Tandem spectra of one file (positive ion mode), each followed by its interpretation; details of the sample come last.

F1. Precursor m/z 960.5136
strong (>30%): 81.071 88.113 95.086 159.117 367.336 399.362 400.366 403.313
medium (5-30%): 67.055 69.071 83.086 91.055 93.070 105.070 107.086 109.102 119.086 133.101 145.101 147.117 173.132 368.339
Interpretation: Low-mass fragments fit 145.101 C11H13+, 109.102 C8H13+, 107.086 C8H11+, 105.070 C8H9+, 95.086 C7H11+, 93.070 C7H9+, 91.055 C7H7+, 88.113 C5H14N+, 83.086 C6H11+, 81.071 C6H9+, 69.071 C5H9+, 67.055 C5H7+. Retention time: 904 s.

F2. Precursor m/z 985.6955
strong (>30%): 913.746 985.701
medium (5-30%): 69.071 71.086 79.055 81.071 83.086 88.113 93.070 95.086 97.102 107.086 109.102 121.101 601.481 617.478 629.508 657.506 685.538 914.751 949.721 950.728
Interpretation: Losses from the precursor: HCl to 949.721. Low-mass fragments fit 121.101 C9H13+, 109.102 C8H13+, 107.086 C8H11+, 97.102 C7H13+, 95.086 C7H11+, 93.070 C7H9+, 88.113 C5H14N+, 83.086 C6H11+, 81.071 C6H9+, 79.055 C6H7+, 71.086 C5H11+, 69.071 C5H9+. Retention time: 906 s.

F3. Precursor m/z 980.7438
strong (>30%): 69.071 [C5H9+] 81.071 [C6H9+] 83.086 [C6H11+] 95.086 [C7H11+] 109.102 [C8H13+] 615.476 [C40H64NaO3+] 643.510 707.478
medium (5-30%): 71.086 [C5H11+] 79.055 [C6H7+] 93.071 [C7H9+] 97.102 [C7H13+] 123.117 [C9H15+] 133.101 [C10H13+] 263.237 547.474 583.449 616.479 675.452 708.481 735.509 980.745
Interpretation: Ion formula probably C58H103NNaO9+. This ion alone may not settle the call. Estimated probability 0.51. Retention time: 907 s.

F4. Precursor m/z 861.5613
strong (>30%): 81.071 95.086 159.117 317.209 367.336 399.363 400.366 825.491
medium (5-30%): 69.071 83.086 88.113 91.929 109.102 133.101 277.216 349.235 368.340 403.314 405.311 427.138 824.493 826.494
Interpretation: Low-mass fragments fit 133.101 C10H13+, 109.102 C8H13+, 95.086 C7H11+, 88.113 C5H14N+, 83.086 C6H11+, 81.071 C6H9+, 69.071 C5H9+. Retention time: 901 s.

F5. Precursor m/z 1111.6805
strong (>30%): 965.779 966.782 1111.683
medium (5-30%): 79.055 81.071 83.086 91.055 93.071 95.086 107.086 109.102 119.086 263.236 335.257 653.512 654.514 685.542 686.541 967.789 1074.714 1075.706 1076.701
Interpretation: Losses from the precursor: HCl to 1075.706. Low-mass fragments fit 119.086 C9H11+, 109.102 C8H13+, 107.086 C8H11+, 95.086 C7H11+, 93.071 C7H9+, 91.055 C7H7+, 83.086 C6H11+, 81.071 C6H9+, 79.055 C6H7+. Retention time: 907 s.

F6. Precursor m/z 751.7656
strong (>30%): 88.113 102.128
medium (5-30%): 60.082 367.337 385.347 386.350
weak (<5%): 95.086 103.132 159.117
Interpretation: Low-mass fragments fit 102.128 C6H16N+, 88.113 C5H14N+, 60.082 C3H10N+. Tentative formulas, best first: C48H99N2O3+, score 0.17. Retention time: 901 s.

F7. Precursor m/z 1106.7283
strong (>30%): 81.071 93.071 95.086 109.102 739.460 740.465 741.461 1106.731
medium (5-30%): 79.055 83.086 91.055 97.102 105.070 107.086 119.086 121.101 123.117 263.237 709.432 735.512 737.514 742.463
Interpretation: Low-mass fragments fit 123.117 C9H15+, 121.101 C9H13+, 119.086 C9H11+, 109.102 C8H13+, 107.086 C8H11+, 105.070 C8H9+, 97.102 C7H13+, 95.086 C7H11+, 93.071 C7H9+, 91.055 C7H7+, 83.086 C6H11+, 81.071 C6H9+, 79.055 C6H7+. Retention time: 905 s.

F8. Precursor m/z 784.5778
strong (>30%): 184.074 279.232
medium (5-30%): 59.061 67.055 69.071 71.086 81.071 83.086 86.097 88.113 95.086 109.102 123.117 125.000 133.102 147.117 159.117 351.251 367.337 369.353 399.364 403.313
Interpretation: Low-mass fragments fit 147.117 C11H15+, 133.102 C10H13+, 123.117 C9H15+, 109.102 C8H13+, 95.086 C7H11+, 88.113 C5H14N+, 86.097 C5H12N+, 83.086 C6H11+, 81.071 C6H9+, 71.086 C5H11+, 69.071 C5H9+, 67.055 C5H7+, 59.061 C2H7N2+. Retention time: 900 s.

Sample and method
Source: Homo sapiens
Instrument: Q-Exactive
Preparation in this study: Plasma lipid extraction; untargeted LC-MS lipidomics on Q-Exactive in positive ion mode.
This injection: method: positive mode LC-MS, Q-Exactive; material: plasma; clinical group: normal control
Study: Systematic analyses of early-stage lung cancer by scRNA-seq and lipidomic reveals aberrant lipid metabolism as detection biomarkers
